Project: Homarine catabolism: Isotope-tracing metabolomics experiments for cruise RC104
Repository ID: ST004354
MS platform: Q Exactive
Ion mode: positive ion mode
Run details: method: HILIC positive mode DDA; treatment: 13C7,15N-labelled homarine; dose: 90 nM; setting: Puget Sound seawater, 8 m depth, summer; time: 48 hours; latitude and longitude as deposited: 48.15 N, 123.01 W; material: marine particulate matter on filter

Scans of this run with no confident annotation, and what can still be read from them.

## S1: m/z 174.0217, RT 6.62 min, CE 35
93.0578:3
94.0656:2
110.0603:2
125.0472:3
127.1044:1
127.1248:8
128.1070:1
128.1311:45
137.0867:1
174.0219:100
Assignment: Tentative composition C6H8NO3S+. This spectrum alone may not be enough to confirm it. The spectrum may be mixed.

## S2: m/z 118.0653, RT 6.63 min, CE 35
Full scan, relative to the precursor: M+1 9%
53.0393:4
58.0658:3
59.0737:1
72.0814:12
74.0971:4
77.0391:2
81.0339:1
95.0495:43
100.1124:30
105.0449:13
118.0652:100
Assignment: The ion is C8H8N+.

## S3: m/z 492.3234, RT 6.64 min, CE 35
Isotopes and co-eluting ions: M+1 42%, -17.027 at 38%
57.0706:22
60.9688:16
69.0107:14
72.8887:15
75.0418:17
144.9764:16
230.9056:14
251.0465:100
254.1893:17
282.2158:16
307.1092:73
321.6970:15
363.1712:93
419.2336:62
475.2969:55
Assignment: C28H47NO4P+; most likely C28H43O4P as [M+NH4]+. No structure assigned. Likely class: Organic phosphoric acids and derivatives.
Candidates for C28H43O4P [M+NH4]+, with the chance of each: bis(2,4-ditert-butylphenyl) hydrogen phosphate, CC(C)(C)c1ccc(OP(=O)(O)Oc2ccc(C(C)(C)C)cc2C(C)(C)C)c(C(C)(C)C)c1: 49% | bis(2,6-ditert-butylphenyl) hydrogen phosphate, CC(C)(C)c1cccc(C(C)(C)C)c1OP(=O)(O)Oc1c(C(C)(C)C)cccc1C(C)(C)C: 3% | CC(C)(C)CC(C)(C)c1ccc(OP(=O)(O)Oc2ccc(C(C)(C)CC(C)(C)C)cc2)cc1: 3% | other: 45%
Annotated peaks: m/z 475.2969 C28H44O4P+ (loss of NH3) | m/z 307.1092 C16H20O4P+ | m/z 254.1893 C11H29NO3P+ | m/z 251.0465 C12H12O4P+ | m/z 57.0706 C4H9+

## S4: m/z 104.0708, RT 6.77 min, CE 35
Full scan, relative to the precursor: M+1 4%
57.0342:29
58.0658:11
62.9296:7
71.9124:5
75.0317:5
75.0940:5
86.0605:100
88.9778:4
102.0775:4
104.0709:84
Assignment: Likely 3-aminoisobutanoic acid, CC(CN)C(=O)O (C4H9NO2, [M+H]+).
Candidates for C4H9NO2 [M+H]+, with the chance of each: 3-aminoisobutanoic acid, CC(CN)C(=O)O: 79% | other: 21%
Annotated peaks: m/z 104.0709 C4H10NO2+ precursor | m/z 86.0605 C4H8NO+ (loss of H2O) | m/z 58.0658 C3H8N+ (loss of CH2O2) | m/z 57.0342 C3H5O+ (loss of CH5NO)

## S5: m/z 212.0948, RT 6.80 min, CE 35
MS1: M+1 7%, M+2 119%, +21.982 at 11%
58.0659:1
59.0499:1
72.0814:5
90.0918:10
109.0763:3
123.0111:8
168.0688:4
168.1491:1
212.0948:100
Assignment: The ion is C7H18NO4S+. Likely class: Organic sulfonic acids and derivatives.
Candidates for C7H17NO4S [M+H]+, with the chance of each: C[N+](C)(CCO)CCCS(=O)(=O)[O-]: 30% | other: 70%
Annotated peaks: m/z 212.0948 C7H18NO4S+ precursor | m/z 168.0688 C5H14NO3S+ (loss of C2H4O) | m/z 123.0111 C3H7O3S+ (loss of C4H11NO) | m/z 90.0918 C4H12NO+ | m/z 72.0814 C4H10N+ | m/z 59.0499 C3H7O+ | m/z 58.0659 C3H8N+

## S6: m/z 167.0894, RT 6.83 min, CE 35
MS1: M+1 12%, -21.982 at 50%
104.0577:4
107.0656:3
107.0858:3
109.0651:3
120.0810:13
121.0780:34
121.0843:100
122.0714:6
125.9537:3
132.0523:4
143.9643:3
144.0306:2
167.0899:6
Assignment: The ion is C9H12NO2+. What was isolated is the M+1 isotope of that ion.

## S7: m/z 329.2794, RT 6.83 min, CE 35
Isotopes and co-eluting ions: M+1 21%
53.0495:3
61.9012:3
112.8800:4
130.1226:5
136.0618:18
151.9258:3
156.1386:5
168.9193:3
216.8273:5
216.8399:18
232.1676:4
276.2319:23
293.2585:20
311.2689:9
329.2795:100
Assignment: The ion is C18H37N2O3+. This scan alone may not settle the call.

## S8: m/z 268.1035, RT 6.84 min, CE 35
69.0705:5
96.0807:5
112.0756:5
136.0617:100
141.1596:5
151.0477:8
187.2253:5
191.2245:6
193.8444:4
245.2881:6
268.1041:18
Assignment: Tentative composition C10H14N5O4+.
Candidates for C10H13N5O4 [M+H]+, with the chance of each: 2-(hydroxymethyl)-5-(2-imino-1H-purin-9-yl)oxolane-3,4-diol, N=c1nc2c(c[nH]1)ncn2C1OC(CO)C(O)C1O: 13% | Adenosine, Nc1ncnc2c1ncn2C1OC(CO)C(O)C1O: 5% | other: 82%
Annotated peaks: m/z 268.1041 C10H14N5O4+ precursor | m/z 136.0617 C5H6N5+ | m/z 112.0756 C6H10NO+ | m/z 96.0807 C6H10N+ | m/z 69.0705 C5H9+

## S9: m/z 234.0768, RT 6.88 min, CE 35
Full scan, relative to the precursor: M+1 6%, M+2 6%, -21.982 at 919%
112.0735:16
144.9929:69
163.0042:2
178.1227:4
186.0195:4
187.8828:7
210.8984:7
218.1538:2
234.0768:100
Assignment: [M+Na]+ of C7H17NO4S; best candidate, uncertain: C[N+](C)(CCO)CCCS(=O)(=O)[O-]. Likely class: Organic sulfonic acids and derivatives.
Candidates for C7H17NO4S [M+Na]+, with the chance of each: C[N+](C)(CCO)CCCS(=O)(=O)[O-]: 54% | other: 46%
Annotated peaks: m/z 234.0768 C7H17NNaO4S+ precursor | m/z 144.9929 C3H6NaO3S+ (loss of C4H11NO) | m/z 112.0735 C4H11NNaO+

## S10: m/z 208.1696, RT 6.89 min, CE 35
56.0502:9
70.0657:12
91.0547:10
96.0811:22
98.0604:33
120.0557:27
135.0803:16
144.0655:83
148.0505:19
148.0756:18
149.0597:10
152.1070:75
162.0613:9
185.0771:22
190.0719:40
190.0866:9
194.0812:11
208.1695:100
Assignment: C13H22NO+; most likely C13H21NO as [M+H]+. No structure assigned. The spectrum may be mixed.

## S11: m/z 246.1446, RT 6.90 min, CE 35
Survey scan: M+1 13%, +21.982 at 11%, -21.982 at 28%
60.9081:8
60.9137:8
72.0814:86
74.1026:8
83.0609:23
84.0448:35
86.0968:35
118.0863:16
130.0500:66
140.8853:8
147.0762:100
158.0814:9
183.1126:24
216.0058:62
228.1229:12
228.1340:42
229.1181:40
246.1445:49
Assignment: [M+H]+ of C10H19N3O4; a weak lead is H-Val-Gln-OH, CC(C)C(N)C(=O)NC(CCC(N)=O)C(=O)O or something close to it. Likely class: Carboxylic acids and derivatives.
Candidates for C10H19N3O4 [M+H]+, with the chance of each: H-Val-Gln-OH, CC(C)C(N)C(=O)NC(CCC(N)=O)C(=O)O: 52% | other: 48%
Annotated peaks: m/z 246.1445 C10H20N3O4+ precursor | m/z 229.1181 C10H17N2O4+ (loss of NH3) | m/z 228.1340 C10H18N3O3+ (loss of H2O) | m/z 183.1126 C9H15N2O2+ (loss of CH5NO2) | m/z 158.0814 C7H12NO3+ (loss of C3H8N2O) | m/z 147.0762 C5H11N2O3+ (loss of C5H9NO) | m/z 130.0500 C5H8NO3+ | m/z 118.0863 C5H12NO2+ | m/z 86.0968 C5H12N+ | m/z 84.0448 C4H6NO+ | m/z 83.0609 C4H7N2+ | m/z 72.0814 C4H10N+

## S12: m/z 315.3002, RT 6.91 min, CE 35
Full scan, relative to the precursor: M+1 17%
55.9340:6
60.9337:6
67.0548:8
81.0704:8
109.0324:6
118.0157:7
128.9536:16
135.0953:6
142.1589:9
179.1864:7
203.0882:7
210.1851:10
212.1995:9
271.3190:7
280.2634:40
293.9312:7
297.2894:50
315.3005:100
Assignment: Tentative composition C18H39N2O2+.

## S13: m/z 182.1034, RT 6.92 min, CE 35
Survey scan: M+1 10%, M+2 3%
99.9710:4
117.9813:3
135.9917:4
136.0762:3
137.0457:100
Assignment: C7H12N5O+; most likely C7H11N5O as [M+H]+. No structure assigned. This scan alone may not settle the call.
Annotated peaks: m/z 137.0457 C5H5N4O+ (loss of C2H7N)

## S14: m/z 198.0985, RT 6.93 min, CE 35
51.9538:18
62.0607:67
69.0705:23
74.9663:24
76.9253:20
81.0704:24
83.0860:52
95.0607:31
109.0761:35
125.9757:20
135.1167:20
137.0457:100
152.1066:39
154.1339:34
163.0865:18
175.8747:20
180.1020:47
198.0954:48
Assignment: Fragments with one fitting formula: 137.0457 C5H5N4O+, 109.0761 C6H9N2+, 95.0607 C5H7N2+, 62.0607 C2H8NO+. The spectrum may be mixed.

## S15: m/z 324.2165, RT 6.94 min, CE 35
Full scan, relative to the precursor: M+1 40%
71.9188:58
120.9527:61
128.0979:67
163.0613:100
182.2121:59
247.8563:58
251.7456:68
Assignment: Tentative composition C18H30NO4+.

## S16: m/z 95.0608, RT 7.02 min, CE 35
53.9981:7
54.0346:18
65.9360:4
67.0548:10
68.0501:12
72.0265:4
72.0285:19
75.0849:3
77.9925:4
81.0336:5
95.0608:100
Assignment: Losses from the precursor: HCN to 68.0501. Fragments with one fitting formula: 68.0501 C4H6N+, 67.0548 C5H7+. The spectrum may be mixed.

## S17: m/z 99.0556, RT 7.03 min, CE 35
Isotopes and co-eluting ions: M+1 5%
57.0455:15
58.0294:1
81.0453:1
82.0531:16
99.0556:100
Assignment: Tentative composition C4H7N2O+.
Annotated peaks: m/z 99.0556 C4H7N2O+ precursor | m/z 81.0453 C4H5N2+ (loss of H2O) | m/z 58.0294 C2H4NO+ (loss of C2H3N) | m/z 57.0455 C2H5N2+ (loss of C2H2O)

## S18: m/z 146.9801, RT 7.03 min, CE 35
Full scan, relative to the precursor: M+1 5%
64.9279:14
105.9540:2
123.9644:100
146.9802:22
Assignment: Reads as magnesium adduct ion (MgC2H4N2O2Cl+).

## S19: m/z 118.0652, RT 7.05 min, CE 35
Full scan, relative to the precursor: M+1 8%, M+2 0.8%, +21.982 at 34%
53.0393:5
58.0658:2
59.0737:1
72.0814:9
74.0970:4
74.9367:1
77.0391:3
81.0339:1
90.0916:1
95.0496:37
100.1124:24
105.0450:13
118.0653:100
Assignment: The ion is C8H8N+.

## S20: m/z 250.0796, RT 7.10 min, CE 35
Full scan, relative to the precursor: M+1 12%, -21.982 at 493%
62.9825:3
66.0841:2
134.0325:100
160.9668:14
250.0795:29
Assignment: Tentative composition C9H13N3NaO4+.
Annotated peaks: m/z 250.0795 C9H13N3NaO4+ precursor | m/z 134.0325 C4H5N3NaO+

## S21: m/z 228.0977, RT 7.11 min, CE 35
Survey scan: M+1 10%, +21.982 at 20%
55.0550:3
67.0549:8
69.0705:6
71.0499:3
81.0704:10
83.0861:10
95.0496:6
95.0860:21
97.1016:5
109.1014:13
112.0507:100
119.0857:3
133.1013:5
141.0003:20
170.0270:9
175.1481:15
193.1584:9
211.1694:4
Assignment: [M+H]+ of C9H13N3O4; a weak lead is Deoxycytidine, N=c1ccn(C2CC(O)C(CO)O2)c(O)n1 or something close to it.
Candidates for C9H13N3O4 [M+H]+, with the chance of each: Deoxycytidine, N=c1ccn(C2CC(O)C(CO)O2)c(O)n1: 35% | CC1OC(n2ccc(N)nc2=O)C(O)C1O: 4% | Pentopyranine-C, N=c1ccn(C2OCC(O)CC2O)c(O)n1: 3% | other: 58%
Annotated peaks: m/z 112.0507 C4H6N3O+ | m/z 109.1014 C8H13+ | m/z 97.1016 C7H13+ | m/z 95.0860 C7H11+ | m/z 95.0496 C6H7O+ | m/z 83.0861 C6H11+ | m/z 81.0704 C6H9+ | m/z 69.0705 C5H9+ | m/z 67.0549 C5H7+

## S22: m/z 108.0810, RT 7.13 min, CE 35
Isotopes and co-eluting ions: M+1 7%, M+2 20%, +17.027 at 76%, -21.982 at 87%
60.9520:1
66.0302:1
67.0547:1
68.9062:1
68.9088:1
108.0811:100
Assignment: Tentative composition C7H10N+. This scan alone may not settle the call.

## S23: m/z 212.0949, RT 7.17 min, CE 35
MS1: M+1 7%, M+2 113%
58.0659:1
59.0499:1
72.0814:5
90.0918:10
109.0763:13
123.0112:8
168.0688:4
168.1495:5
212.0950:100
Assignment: Tentative composition C7H18NO4S+. Likely class: Organic sulfonic acids and derivatives.
Candidates for C7H17NO4S [M+H]+, with the chance of each: C[N+](C)(CCO)CCCS(=O)(=O)[O-]: 48% | other: 52%
Annotated peaks: m/z 212.0950 C7H18NO4S+ precursor | m/z 168.0688 C5H14NO3S+ (loss of C2H4O) | m/z 123.0112 C3H7O3S+ (loss of C4H11NO) | m/z 90.0918 C4H12NO+ | m/z 72.0814 C4H10N+ | m/z 59.0499 C3H7O+ | m/z 58.0659 C3H8N+

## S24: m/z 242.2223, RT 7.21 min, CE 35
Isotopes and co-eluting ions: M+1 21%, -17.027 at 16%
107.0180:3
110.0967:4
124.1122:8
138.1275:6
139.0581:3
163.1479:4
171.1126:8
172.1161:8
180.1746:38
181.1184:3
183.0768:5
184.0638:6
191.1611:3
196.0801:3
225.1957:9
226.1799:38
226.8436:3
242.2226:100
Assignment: Losses from the precursor: NH3 to 225.1957. Fragments with one fitting formula: 124.1122 C8H14N+, 110.0967 C7H12N+.

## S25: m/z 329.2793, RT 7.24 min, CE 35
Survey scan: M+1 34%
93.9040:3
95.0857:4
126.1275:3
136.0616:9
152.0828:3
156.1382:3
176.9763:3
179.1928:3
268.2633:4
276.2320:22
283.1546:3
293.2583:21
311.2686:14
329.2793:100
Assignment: The ion is C18H37N2O3+.
